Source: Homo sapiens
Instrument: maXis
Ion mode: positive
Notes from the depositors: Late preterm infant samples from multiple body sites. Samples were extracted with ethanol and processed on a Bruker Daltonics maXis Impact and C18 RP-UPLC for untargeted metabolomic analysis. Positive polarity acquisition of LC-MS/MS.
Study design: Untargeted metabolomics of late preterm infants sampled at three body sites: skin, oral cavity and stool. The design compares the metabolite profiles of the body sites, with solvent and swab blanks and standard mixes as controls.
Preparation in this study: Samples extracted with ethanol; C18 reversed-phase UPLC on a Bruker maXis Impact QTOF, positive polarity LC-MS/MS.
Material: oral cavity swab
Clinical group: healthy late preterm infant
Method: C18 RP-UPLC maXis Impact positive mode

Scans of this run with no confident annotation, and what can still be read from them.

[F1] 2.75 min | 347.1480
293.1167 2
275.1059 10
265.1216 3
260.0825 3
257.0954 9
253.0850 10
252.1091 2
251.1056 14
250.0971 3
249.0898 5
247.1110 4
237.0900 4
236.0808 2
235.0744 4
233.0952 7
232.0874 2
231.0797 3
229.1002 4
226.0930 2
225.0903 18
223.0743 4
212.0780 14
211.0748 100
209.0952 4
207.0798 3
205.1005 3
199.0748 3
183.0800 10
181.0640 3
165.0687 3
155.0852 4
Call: [M+H]+ of C19H22O6; a weak lead is Oc1ccc2cc1-c1cc(ccc1O)CC(O)C(O)CC(O)C(O)C2 or something close to it.
Possible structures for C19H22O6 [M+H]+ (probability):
Oc1ccc2cc1-c1cc(ccc1O)CC(O)C(O)CC(O)C(O)C2: 35%
Oc1ccc2cc1-c1cc(ccc1O)CC(O)C(O)C(O)CC(O)C2: 11%
something else: 54%
Annotated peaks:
155.0852 C12H11+
183.0800 C13H11O+
211.0748 C14H11O2+
225.0903 C15H13O2+
229.1002 C18H13+
233.0952 C17H13O+
235.0744 C16H11O2+
249.0898 C17H13O2+ (C2H10O4 lost)
251.1056 C17H15O2+ (C2H8O4 lost)
253.0850 C16H13O3+ (C3H10O3 lost)
257.0954 C19H13O+ (H10O5 lost)
275.1059 C19H15O2+ (H8O4 lost)

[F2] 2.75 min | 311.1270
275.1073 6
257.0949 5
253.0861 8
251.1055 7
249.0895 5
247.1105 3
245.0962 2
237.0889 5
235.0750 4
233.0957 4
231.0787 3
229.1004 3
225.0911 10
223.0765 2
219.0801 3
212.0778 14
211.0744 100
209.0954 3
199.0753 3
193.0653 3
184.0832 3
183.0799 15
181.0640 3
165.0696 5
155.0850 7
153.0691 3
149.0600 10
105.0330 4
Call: Likely formula C19H18O4 ([M+H]+, ion C19H19O4+).
Possible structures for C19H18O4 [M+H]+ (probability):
O=C1CCc2ccc(O)c(c2)-c2cc(ccc2O)CCC(=O)C1 (in silico): 7%
O=C1C=CC(O)Cc2ccc(O)c(c2)-c2cc(ccc2O)CC1: 6%
something else: 87%
Annotated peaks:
105.0330 C7H5O+
149.0600 C9H9O2+
155.0850 C12H11+
165.0696 C13H9+
183.0799 C13H11O+
211.0744 C14H11O2+
225.0911 C15H13O2+ (C4H6O2 lost)
233.0957 C17H13O+ (C2H6O3 lost)
237.0889 C16H13O2+ (C3H6O2 lost)
249.0895 C17H13O2+ (C2H6O2 lost)
251.1055 C17H15O2+ (C2H4O2 lost)
253.0861 C16H13O3+ (C3H6O lost)
257.0949 C19H13O+ (3 H2O lost)
275.1073 C19H15O2+ (2 H2O lost)

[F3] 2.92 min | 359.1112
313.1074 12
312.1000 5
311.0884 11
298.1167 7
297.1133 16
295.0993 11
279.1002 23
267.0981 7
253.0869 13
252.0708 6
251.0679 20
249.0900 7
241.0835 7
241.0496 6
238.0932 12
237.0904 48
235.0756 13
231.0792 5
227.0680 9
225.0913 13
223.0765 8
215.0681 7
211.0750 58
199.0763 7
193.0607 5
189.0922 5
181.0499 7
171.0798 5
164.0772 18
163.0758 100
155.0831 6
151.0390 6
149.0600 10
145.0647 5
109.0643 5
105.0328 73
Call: Ion formula probably C19H19O7+.
Annotated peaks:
105.0328 C7H5O+
109.0643 C7H9O+
145.0647 C10H9O+
149.0600 C9H9O2+
151.0390 C8H7O3+
163.0758 C10H11O2+
171.0798 C12H11O+
181.0499 C9H9O4+
189.0922 C12H13O2+
199.0763 C13H11O2+
211.0750 C14H11O2+
215.0681 C13H11O3+
223.0765 C15H11O2+
225.0913 C15H13O2+
227.0680 C14H11O3+
231.0792 C17H11O+
235.0756 C16H11O2+
237.0904 C16H13O2+
241.0496 C14H9O4+
241.0835 C15H13O3+
249.0900 C17H13O2+
251.0679 C16H11O3+
253.0869 C16H13O3+
267.0981 C17H15O3+ (C2H4O4 lost)
279.1002 C18H15O3+ (CH4O4 lost)
295.0993 C18H15O4+ (CH2O2 + H2O lost)
297.1133 C18H17O4+ (CH2O3 lost)
311.0884 C18H15O5+ (CH4O2 lost)
313.1074 C18H17O5+ (CH2O2 lost)

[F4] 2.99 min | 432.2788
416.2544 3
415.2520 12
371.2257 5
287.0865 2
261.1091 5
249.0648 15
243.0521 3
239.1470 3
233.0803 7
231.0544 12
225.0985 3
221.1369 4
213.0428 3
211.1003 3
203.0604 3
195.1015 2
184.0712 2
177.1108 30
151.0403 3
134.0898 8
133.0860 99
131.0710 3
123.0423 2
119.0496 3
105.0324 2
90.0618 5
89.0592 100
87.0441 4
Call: Likely Nonaethylene glycol, OCCOCCOCCOCCOCCOCCOCCOCCOCCO (C18H38O10, [M+NH4]+). Likely class: Organooxygen compounds.
Possible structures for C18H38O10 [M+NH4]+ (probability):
Nonaethylene glycol, OCCOCCOCCOCCOCCOCCOCCOCCOCCO: 85%
something else: 15%
Annotated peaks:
87.0441 C4H7O2+
89.0592 C4H9O2+ from *CCOCCO
133.0860 C6H13O3+ from *CCOCCOCCO
177.1108 C8H17O4+ from *CCOCCOCCOCCO
371.2257 C16H35O9+ from *OCCOCCOCCOCCOCCOCCOCCOCCO
415.2520 C18H39O10+ (NH3 lost)

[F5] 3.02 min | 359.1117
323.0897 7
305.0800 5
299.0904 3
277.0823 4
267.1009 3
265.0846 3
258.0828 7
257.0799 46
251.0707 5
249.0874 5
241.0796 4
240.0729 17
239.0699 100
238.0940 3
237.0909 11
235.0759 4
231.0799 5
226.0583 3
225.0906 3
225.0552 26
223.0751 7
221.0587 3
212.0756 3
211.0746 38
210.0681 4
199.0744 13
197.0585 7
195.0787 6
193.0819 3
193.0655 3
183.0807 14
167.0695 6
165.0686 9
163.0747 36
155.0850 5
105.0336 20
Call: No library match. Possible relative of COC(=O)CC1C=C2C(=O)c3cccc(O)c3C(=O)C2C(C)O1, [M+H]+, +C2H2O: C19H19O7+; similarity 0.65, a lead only. Ranked ion formulas (unconfirmed): C17H20NaO7+ (100% of fragment height). Neutral losses: C6H8O6 to 183.0807.

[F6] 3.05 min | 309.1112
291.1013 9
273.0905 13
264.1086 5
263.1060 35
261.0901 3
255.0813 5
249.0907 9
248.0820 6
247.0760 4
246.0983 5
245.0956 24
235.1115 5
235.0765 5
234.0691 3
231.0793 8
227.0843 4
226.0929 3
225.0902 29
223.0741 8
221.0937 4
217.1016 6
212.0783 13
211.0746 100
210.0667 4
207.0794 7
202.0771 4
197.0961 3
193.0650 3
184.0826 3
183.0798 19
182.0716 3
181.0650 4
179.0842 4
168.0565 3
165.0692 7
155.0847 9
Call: Likely formula C19H16O4 ([M+H]+, ion C19H17O4+).
Possible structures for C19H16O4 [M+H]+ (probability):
O=C1C=CC(=O)Cc2ccc(O)c(c2)-c2cc(ccc2O)CC1 (in silico): 9%
O=C1C=Cc2ccc(O)c(c2)-c2cc(ccc2O)CCC(=O)C1 (in silico): 4%
something else: 87%
Annotated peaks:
155.0847 C12H11+
165.0692 C13H9+
181.0650 C13H9O+
183.0798 C13H11O+
207.0794 C15H11O+
211.0746 C14H11O2+ (C5H6O2 lost)
217.1016 C17H13+ (C2H4O4 lost)
221.0937 C16H13O+ (C3H4O3 lost)
223.0741 C15H11O2+ (C4H6O2 lost)
225.0902 C15H13O2+ (C4H4O2 lost)
231.0793 C17H11O+ (C2H6O3 lost)
235.0765 C16H11O2+ (C3H6O2 lost)
235.1115 C17H15O+ (C2H2O3 lost)
245.0956 C18H13O+ (CH2O2 + H2O lost)
247.0760 C17H11O2+ (C2H6O2 lost)
249.0907 C17H13O2+ (C2H4O2 lost)
255.0813 C19H11O+ (3 H2O lost)
263.1060 C18H15O2+ (CH2O2 lost)
273.0905 C19H13O2+ (2 H2O lost)
291.1013 C19H15O3+ (H2O lost)

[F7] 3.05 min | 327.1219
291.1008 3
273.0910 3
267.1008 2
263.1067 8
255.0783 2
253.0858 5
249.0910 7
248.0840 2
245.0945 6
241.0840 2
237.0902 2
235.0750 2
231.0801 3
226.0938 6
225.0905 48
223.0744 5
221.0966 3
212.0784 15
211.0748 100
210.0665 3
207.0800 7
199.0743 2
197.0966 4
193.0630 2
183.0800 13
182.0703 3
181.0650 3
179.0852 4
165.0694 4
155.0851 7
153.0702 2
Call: Likely formula C19H18O5 ([M+H]+, ion C19H19O5+).
Possible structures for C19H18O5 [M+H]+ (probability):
O=C1CCc2ccc(O)c(c2)-c2cc(ccc2O)CCC(=O)C1O: 11%
something else: 89%
Annotated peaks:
155.0851 C12H11+
183.0800 C13H11O+
197.0966 C14H13O+
207.0800 C15H11O+
211.0748 C14H11O2+
223.0744 C15H11O2+
225.0905 C15H13O2+
245.0945 C18H13O+ (CH6O4 lost)
249.0910 C17H13O2+ (C2H6O3 lost)
253.0858 C16H13O3+ (C3H6O2 lost)
263.1067 C18H15O2+ (CH2O2 + H2O lost)

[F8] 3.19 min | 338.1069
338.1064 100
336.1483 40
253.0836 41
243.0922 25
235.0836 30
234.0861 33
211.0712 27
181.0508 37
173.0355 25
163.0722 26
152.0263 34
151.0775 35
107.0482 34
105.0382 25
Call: Tentatively Diethylene glycol dibenzoate, O=C(OCCOCCOC(=O)c1ccccc1)c1ccccc1 (C18H18O5, [M+Na]+). What was isolated is the M+1 isotope of that ion.

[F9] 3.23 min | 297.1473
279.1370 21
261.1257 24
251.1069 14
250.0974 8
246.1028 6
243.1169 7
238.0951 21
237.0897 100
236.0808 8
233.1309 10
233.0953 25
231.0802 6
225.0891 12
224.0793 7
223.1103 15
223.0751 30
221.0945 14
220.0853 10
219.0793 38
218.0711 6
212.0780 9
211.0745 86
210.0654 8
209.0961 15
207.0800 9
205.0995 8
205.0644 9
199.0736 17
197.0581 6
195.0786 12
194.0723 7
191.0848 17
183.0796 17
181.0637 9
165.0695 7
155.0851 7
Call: Likely formula C19H20O3 ([M+H]+, ion C19H21O3+).
Annotated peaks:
155.0851 C12H11+
165.0695 C13H9+
181.0637 C13H9O+
183.0796 C13H11O+
191.0848 C15H11+
195.0786 C14H11O+
197.0581 C13H9O2+
199.0736 C13H11O2+ (C6H10O lost)
205.0995 C16H13+ (C3H8O3 lost)
207.0800 C15H11O+ (C4H10O2 lost)
209.0961 C15H13O+ (C4H8O2 lost)
211.0745 C14H11O2+ (C5H10O lost)
219.0793 C16H11O+ (C3H10O2 lost)
221.0945 C16H13O+ (C3H8O2 lost)
223.0751 C15H11O2+ (C4H10O lost)
223.1103 C16H15O+ (C3H6O2 lost)
225.0891 C15H13O2+ (C4H8O lost)
231.0802 C17H11O+ (C2H10O2 lost)
233.0953 C17H13O+ (C2H8O2 lost)
233.1309 C18H17+ (CH2O2 + H2O lost)
237.0897 C16H13O2+ (C3H8O lost)
243.1169 C19H15+ (3 H2O lost)
251.1069 C17H15O2+ (C2H6O lost)
261.1257 C19H17O+ (2 H2O lost)
279.1370 C19H19O2+ (H2O lost)

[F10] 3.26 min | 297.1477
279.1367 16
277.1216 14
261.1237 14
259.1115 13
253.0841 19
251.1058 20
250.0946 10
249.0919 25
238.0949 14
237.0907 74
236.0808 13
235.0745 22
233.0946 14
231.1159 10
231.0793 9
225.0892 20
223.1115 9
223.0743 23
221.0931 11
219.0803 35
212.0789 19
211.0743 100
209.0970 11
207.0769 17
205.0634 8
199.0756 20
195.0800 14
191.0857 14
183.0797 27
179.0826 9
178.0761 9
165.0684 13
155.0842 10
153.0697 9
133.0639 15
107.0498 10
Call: Likely formula C19H20O3 ([M+H]+, ion C19H21O3+).
Annotated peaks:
107.0498 C7H7O+
133.0639 C9H9O+
153.0697 C12H9+
155.0842 C12H11+
165.0684 C13H9+
183.0797 C13H11O+
191.0857 C15H11+
195.0800 C14H11O+
199.0756 C13H11O2+ (C6H10O lost)
209.0970 C15H13O+ (C4H8O2 lost)
211.0743 C14H11O2+ (C5H10O lost)
219.0803 C16H11O+ (C3H10O2 lost)
221.0931 C16H13O+ (C3H8O2 lost)
223.0743 C15H11O2+ (C4H10O lost)
223.1115 C16H15O+ (C3H6O2 lost)
225.0892 C15H13O2+ (C4H8O lost)
231.0793 C17H11O+ (C2H10O2 lost)
231.1159 C18H15+ (CH6O3 lost)
233.0946 C17H13O+ (C2H8O2 lost)
235.0745 C16H11O2+ (C3H10O lost)
237.0907 C16H13O2+ (C3H8O lost)
249.0919 C17H13O2+ (C2H8O lost)
251.1058 C17H15O2+ (C2H6O lost)
253.0841 C16H13O3+ (C3H8 lost)
279.1367 C19H19O2+ (H2O lost)

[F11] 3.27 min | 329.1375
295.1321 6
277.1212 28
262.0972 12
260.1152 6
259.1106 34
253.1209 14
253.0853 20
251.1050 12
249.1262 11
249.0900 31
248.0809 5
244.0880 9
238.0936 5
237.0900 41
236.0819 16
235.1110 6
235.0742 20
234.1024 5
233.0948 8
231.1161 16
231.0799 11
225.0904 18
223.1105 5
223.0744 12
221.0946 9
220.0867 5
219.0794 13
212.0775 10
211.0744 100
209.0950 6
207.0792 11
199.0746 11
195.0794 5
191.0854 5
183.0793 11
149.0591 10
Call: Ion formula probably C19H21O5+.
Annotated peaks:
149.0591 C9H9O2+
183.0793 C13H11O+
191.0854 C15H11+
195.0794 C14H11O+
199.0746 C13H11O2+
207.0792 C15H11O+
209.0950 C15H13O+
211.0744 C14H11O2+
219.0794 C16H11O+
221.0946 C16H13O+
223.0744 C15H11O2+
223.1105 C16H15O+
225.0904 C15H13O2+
231.0799 C17H11O+ (C2H10O4 lost)
231.1161 C18H15+ (CH6O5 lost)
233.0948 C17H13O+ (C2H8O4 lost)
235.0742 C16H11O2+ (C3H10O3 lost)
235.1110 C17H15O+ (C2H6O4 lost)
237.0900 C16H13O2+ (C3H8O3 lost)
249.0900 C17H13O2+ (C2H8O3 lost)
249.1262 C18H17O+ (CH4O4 lost)
251.1050 C17H15O2+ (C2H6O3 lost)
253.0853 C16H13O3+ (C3H8O2 lost)
253.1209 C17H17O2+ (C2H4O3 lost)

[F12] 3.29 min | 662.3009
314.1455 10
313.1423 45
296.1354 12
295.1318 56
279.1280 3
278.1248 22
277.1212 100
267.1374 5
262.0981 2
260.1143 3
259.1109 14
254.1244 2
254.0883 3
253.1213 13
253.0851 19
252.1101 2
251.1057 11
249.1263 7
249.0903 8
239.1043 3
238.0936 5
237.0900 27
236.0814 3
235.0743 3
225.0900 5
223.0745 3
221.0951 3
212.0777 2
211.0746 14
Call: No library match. Ranked ion formulas (unconfirmed): C30H48NO15+ (100% of fragment height).

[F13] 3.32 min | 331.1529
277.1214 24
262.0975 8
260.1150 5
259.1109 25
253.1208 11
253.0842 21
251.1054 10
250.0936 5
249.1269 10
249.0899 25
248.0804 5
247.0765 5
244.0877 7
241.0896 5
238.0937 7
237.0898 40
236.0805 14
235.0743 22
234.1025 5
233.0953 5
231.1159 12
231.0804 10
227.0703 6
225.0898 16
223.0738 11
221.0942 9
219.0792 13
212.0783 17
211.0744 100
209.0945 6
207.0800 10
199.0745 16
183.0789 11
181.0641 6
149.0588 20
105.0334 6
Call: [M+H]+ of C19H22O5; a weak lead is Oc1ccc2cc1-c1cc(ccc1O)CC(O)C(O)CCC(O)C2 or something close to it.
Possible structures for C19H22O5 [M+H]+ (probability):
Oc1ccc2cc1-c1cc(ccc1O)CC(O)C(O)CCC(O)C2: 13%
Oc1ccc2cc1-c1cc(ccc1O)CC(O)C(O)CC(O)CC2: 5%
something else: 82%
Annotated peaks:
105.0334 C7H5O+
149.0588 C9H9O2+
181.0641 C13H9O+
183.0789 C13H11O+
199.0745 C13H11O2+
209.0945 C15H13O+
211.0744 C14H11O2+
219.0792 C16H11O+
221.0942 C16H13O+
225.0898 C15H13O2+
227.0703 C14H11O3+
231.0804 C17H11O+
231.1159 C18H15+
233.0953 C17H13O+ (C2H10O4 lost)
235.0743 C16H11O2+ (C3H12O3 lost)
237.0898 C16H13O2+ (C3H10O3 lost)
247.0765 C17H11O2+ (C2H12O3 lost)
249.0899 C17H13O2+ (C2H10O3 lost)
249.1269 C18H17O+ (CH6O4 lost)
251.1054 C17H15O2+ (C2H8O3 lost)
253.0842 C16H13O3+ (C3H10O2 lost)
253.1208 C17H17O2+ (C2H6O3 lost)
259.1109 C19H15O+ (H8O4 lost)
277.1214 C19H17O2+ (3 H2O lost)

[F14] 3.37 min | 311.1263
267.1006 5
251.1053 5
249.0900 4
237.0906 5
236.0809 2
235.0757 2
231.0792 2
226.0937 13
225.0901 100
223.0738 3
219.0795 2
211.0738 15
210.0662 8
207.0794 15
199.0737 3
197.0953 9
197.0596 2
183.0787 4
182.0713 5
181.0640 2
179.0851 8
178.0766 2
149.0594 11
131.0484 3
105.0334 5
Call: Likely formula C19H18O4 ([M+H]+, ion C19H19O4+).
Annotated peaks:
105.0334 C7H5O+
149.0594 C9H9O2+
179.0851 C14H11+
197.0953 C14H13O+
207.0794 C15H11O+
211.0738 C14H11O2+
225.0901 C15H13O2+ (C4H6O2 lost)
237.0906 C16H13O2+ (C3H6O2 lost)
251.1053 C17H15O2+ (C2H4O2 lost)
267.1006 C17H15O3+ (C2H4O lost)

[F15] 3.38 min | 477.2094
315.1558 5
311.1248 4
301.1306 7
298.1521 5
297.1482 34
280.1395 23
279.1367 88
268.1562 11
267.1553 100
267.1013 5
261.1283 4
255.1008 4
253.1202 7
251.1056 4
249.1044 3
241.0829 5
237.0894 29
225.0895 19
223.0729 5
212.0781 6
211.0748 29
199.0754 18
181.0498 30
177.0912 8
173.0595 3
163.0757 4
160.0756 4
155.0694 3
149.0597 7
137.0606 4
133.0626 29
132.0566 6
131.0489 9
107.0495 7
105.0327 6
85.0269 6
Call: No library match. Ranked ion formulas (unconfirmed): C20H33N2O11+ (94% of fragment height). Neutral losses: C6H12O6 to 297.1482.

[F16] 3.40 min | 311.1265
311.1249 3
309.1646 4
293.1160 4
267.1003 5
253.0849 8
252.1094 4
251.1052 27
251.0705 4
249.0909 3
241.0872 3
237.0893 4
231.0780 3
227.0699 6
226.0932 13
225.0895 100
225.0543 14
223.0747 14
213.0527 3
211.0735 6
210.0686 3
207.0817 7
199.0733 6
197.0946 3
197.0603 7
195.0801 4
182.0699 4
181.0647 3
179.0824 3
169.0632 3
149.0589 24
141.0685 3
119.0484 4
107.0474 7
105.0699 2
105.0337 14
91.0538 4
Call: Likely formula C19H18O4 ([M+H]+, ion C19H19O4+).
Annotated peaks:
105.0337 C7H5O+
107.0474 C7H7O+
119.0484 C8H7O+
149.0589 C9H9O2+
195.0801 C14H11O+
197.0603 C13H9O2+
199.0733 C13H11O2+
207.0817 C15H11O+
211.0735 C14H11O2+
223.0747 C15H11O2+ (C4H8O2 lost)
225.0543 C14H9O3+ (C5H10O lost)
225.0895 C15H13O2+ (C4H6O2 lost)
227.0699 C14H11O3+ (C5H8O lost)
251.1052 C17H15O2+ (C2H4O2 lost)
253.0849 C16H13O3+ (C3H6O lost)
267.1003 C17H15O3+ (C2H4O lost)
293.1160 C19H17O3+ (H2O lost)
311.1249 C19H19O4+ (precursor)
